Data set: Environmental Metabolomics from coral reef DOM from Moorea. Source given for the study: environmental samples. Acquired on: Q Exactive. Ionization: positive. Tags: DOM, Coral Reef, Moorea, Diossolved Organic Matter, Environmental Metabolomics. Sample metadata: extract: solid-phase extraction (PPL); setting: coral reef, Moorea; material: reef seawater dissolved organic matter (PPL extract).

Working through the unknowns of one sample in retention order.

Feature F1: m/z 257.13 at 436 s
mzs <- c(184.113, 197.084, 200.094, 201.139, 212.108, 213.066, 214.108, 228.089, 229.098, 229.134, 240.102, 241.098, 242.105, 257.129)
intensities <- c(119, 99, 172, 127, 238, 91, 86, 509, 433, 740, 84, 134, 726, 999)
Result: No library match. Formula: undetermined.

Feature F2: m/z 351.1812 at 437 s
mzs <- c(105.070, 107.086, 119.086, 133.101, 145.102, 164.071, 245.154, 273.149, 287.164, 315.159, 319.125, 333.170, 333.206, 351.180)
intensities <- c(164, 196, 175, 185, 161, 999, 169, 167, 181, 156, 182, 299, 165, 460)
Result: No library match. Formula: undetermined. Small ions: 145.102 C11H13+, 133.101 C10H13+, 119.086 C9H11+, 107.086 C8H11+, 105.070 C8H9+.

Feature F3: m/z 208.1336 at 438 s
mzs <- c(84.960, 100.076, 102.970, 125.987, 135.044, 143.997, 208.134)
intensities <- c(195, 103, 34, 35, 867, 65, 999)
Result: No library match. Formula: undetermined. Small ions: 100.076 C5H10NO+.

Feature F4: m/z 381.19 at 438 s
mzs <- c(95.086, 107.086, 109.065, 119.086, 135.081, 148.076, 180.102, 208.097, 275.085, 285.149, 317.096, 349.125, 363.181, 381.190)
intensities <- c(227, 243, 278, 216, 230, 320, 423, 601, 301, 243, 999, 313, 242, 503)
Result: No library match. Formula: undetermined. Small ions: 135.081 C9H11O+, 119.086 C9H11+, 109.065 C7H9O+, 107.086 C8H11+, 95.086 C7H11+.

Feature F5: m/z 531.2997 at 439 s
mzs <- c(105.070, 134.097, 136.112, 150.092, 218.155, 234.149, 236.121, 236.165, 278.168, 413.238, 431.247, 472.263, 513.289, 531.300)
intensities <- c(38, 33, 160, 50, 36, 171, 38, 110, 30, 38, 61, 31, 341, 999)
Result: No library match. Formula: undetermined. Small ions: 150.092 C9H12NO+, 136.112 C9H14N+, 134.097 C9H12N+, 105.070 C8H9+.

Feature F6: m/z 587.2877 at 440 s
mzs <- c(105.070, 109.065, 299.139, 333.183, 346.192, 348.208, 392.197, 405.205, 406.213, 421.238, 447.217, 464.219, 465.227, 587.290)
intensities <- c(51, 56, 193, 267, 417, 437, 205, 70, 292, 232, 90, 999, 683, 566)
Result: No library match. Formula: undetermined. Small ions: 109.065 C7H9O+, 105.070 C8H9+.

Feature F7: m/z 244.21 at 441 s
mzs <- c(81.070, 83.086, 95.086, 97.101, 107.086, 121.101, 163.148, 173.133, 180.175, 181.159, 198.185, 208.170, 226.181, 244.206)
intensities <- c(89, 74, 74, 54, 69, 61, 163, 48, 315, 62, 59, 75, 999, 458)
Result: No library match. Formula: undetermined. Small ions: 97.101 C7H13+, 83.086 C6H11+.

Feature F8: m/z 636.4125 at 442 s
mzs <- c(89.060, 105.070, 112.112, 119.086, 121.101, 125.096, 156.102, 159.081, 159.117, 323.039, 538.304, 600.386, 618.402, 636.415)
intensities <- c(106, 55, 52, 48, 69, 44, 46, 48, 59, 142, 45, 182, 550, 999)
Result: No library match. Formula: undetermined. Small ions: 159.117 C12H15+, 156.102 C8H14NO2+, 125.096 C8H13O+, 121.101 C9H13+, 119.086 C9H11+, 112.112 C7H14N+, 105.070 C8H9+, 89.060 C4H9O2+.

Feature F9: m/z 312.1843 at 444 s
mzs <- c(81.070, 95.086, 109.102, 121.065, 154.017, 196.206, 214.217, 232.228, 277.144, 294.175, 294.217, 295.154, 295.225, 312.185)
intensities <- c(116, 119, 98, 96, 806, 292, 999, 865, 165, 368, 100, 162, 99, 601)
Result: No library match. Formula: undetermined. Small ions: 121.065 C8H9O+, 109.102 C8H13+, 95.086 C7H11+, 81.070 C6H9+.

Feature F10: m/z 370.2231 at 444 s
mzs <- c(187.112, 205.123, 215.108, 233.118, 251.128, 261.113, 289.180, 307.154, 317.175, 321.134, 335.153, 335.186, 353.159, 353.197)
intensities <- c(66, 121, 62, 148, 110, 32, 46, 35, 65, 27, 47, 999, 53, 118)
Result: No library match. Formula: undetermined.

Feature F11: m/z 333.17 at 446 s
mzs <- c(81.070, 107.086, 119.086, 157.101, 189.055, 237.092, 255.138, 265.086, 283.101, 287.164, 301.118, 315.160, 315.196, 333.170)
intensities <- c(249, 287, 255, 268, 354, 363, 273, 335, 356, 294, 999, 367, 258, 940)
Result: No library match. Formula: undetermined. Small ions: 157.101 C12H13+, 119.086 C9H11+, 107.086 C8H11+, 81.070 C6H9+.

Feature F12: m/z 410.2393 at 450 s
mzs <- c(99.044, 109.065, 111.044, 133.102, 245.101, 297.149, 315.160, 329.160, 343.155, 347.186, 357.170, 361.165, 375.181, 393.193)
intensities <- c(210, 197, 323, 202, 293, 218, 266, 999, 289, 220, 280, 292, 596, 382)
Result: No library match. Formula: undetermined. Small ions: 133.102 C10H13+, 111.044 C6H7O2+, 109.065 C7H9O+, 99.044 C5H7O2+.

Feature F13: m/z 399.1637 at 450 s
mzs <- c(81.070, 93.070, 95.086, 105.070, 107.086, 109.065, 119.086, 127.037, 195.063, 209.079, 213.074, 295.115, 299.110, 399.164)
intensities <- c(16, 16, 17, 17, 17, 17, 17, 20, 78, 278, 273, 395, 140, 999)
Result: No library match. Formula: undetermined.

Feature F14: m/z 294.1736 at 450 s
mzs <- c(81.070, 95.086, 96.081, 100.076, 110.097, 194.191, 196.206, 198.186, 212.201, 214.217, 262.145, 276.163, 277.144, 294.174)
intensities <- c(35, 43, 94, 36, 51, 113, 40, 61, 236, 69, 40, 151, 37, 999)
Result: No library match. Formula: undetermined. Small ions: 110.097 C7H12N+, 100.076 C5H10NO+, 96.081 C6H10N+, 95.086 C7H11+, 81.070 C6H9+.

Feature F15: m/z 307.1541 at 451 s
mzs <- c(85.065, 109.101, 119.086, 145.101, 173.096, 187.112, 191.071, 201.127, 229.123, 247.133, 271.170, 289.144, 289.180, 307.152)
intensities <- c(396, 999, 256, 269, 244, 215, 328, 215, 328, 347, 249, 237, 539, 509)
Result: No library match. Formula: undetermined. Small ions: 145.101 C11H13+, 119.086 C9H11+, 109.101 C8H13+, 85.065 C5H9O+.
